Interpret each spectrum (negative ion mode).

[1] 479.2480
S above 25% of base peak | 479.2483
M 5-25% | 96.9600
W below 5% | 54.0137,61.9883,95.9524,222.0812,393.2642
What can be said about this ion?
Ion formula probably C26H39O6S-. RT = 753 s Energy setting: 30.
Peak assignments: 96.9600 HO4S-; 393.2642 C23H37O5- (loss of C3H2OS); 479.2483 C26H39O6S- precursor

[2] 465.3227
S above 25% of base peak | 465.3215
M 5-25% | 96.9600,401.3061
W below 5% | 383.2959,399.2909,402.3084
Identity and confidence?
Ion formula probably C27H45O6-. RT = 754 s Energy setting: 30.

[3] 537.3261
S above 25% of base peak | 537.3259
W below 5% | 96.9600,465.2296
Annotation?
Ion formula probably C30H49O6S-. RT = 754 s Energy setting: 30.
Peak assignments: 96.9600 HO4S-; 537.3259 C30H49O6S- precursor

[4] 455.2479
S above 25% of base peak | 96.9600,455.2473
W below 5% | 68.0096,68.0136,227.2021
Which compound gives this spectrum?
[M-H]- of C24H40O6S; probably SLCA - Sulfolithocholic acid, CC(CCC(=O)O)C1CCC2C3CCC4CC(OS(=O)(=O)O)CCC4(C)C3CCC12C or a near isomer. Likely class: Steroids and steroid derivatives. RT = 755 s Energy setting: 30.
Candidates for C24H40O6S [M-H]-, with the chance of each: SLCA - Sulfolithocholic acid, CC(CCC(=O)O)C1CCC2C3CCC4CC(OS(=O)(=O)O)CCC4(C)C3CCC12C, p=0.48; other, p=0.52
Peak assignments: 96.9600 HO4S-; 455.2473 C24H39O6S- precursor

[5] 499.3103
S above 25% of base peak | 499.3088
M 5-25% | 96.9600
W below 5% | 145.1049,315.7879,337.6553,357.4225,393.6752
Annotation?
Ion formula probably C27H47O6S-. Likely class: Steroids and steroid derivatives. RT = 756 s Energy setting: 30.
Candidates for C27H48O6S [M-H]-, with the chance of each: CC(C)CCCC(C)C1CCC2C3CC(O)C4(O)CC(OS(=O)(=O)O)CCC4(C)C3CCC12C, p=0.27; CC(CCC(O)(OS(=O)(=O)O)C(C)C)C1CCC2C3C(O)CC4CCCCC4(C)C3CCC12C, p=0.08; CCC1C(O)C2C3CCC(C(C)CCC(C)OS(=O)(=O)O)C3(C)CCC2C2(C)CCC(O)CC12, p=0.07; CC(C)C(CCC(C)C1CCC2C3CCC4CC(O)(O)CCC4(C)C3CCC12C)OS(=O)(=O)O, p=0.04; CC(C)C(CCC(C)C1CCC2C3C(O)CC4CC(O)CCC4(C)C3CCC12C)OS(=O)(=O)O, p=0.03; other, p=0.51
Peak assignments: 96.9600 HO4S-; 145.1049 C8H17S-; 499.3088 C27H47O6S- precursor

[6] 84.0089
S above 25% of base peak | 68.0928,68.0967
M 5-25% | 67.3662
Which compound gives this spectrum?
Ion formula probably C3H2NO2-. A better scan would help confirm this. Some main peaks are unassigned, so the spectrum may be mixed. RT = 757 s Energy setting: 30.

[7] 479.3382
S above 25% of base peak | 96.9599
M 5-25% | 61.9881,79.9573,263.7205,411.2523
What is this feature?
Ion formula probably C28H47O6-. A better scan would help confirm this. RT = 757 s Energy setting: 30.

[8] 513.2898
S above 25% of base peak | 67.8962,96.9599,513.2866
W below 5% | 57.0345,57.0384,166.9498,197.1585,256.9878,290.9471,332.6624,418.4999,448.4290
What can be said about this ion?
Ranked ion formulas (unconfirmed): C27H45O7S- (score 0.15, explains 38%). RT = 758 s Energy setting: 30.

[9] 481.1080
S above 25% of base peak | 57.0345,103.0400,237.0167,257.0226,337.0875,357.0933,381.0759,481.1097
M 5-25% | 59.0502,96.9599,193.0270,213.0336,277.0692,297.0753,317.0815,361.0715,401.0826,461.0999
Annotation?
Losses from the precursor: HF to 461.0999. RT = 759 s Energy setting: 30.

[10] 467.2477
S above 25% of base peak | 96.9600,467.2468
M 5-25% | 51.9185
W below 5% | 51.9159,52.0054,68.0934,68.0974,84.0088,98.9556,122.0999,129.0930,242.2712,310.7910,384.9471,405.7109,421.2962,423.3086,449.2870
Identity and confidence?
Ion C25H39O6S-, likely [M-H]- of C25H40O6S; structure open. RT = 759 s Energy setting: 30.
Candidates for C25H40O6S [M-H]-, with the chance of each: halisulfate 9, CC1CCC2C(=CCCC2(C)C)C1(C)CCC(CCCC1=CC(=O)OC1)COS(=O)(=O)O, p=0.43; CC1CCC2C(=CCCC2(C)C)C1(C)CCC(CCCC1=CCOC1=O)COS(=O)(=O)O, p=0.06; other, p=0.51
Peak assignments: 96.9600 HO4S-; 467.2468 C25H39O6S- precursor

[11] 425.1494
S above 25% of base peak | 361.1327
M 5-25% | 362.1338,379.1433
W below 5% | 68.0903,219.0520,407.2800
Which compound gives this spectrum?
Losses from the precursor: CH2O2 to 379.1433, CH2O2 + H2O to 361.1327. RT = 760 s Energy setting: 30.

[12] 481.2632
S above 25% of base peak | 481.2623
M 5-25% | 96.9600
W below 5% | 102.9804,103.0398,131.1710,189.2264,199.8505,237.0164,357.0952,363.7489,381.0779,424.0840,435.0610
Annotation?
Ranked ion formulas (unconfirmed): C26H41O6S- (score 0.26, explains 33%). RT = 761 s Energy setting: 30.

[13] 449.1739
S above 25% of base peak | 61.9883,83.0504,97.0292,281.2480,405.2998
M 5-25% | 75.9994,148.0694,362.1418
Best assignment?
Not annotated. RT = 764 s Energy setting: 30.

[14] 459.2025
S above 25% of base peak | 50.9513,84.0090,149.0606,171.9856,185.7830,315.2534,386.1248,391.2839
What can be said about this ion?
Ion formula probably C25H31O8-. Some main peaks are unassigned, so the spectrum may be mixed. RT = 765 s Energy setting: 30.

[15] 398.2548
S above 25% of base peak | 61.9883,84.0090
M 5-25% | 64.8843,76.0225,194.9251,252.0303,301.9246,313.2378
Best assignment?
Ranked ion formulas (unconfirmed): C21H36NO6- (score 0.85, explains 64%). Under C21H36NO6-: main product ions: 313.2378 C18H33O4-, 84.0090 C3H2NO2-. RT = 765 s Energy setting: 30.

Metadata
Acquired on: Thermo Scientific Q Exactive Plus
MassIVE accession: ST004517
